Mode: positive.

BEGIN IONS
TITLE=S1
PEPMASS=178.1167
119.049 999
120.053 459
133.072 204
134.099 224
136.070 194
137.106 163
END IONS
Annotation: Neutral losses: C3H6 to 136.070. tR 9.9 min.

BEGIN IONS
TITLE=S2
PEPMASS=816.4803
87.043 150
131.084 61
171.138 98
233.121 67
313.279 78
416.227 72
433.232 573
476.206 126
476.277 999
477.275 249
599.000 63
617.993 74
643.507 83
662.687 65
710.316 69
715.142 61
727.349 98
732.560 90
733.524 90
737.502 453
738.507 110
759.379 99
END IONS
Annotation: Fragments with one fitting formula: 171.138 C10H19O2+, 87.043 C4H7O2+. tR 5.9 min.

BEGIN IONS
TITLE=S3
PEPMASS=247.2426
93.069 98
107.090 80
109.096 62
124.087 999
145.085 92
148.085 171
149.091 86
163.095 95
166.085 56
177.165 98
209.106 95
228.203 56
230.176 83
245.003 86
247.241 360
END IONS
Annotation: Best ion formula, uncertain: C18H31+. A better scan would help confirm this. Some main peaks are unassigned, so the spectrum may be mixed. tR 7.8 min.

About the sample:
Sample origin: Homo sapiens
MS platform: maXis impact HD
Run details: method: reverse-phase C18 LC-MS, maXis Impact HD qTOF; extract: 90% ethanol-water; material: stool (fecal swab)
Data set: American Gut Phase 1 - Metabolomics
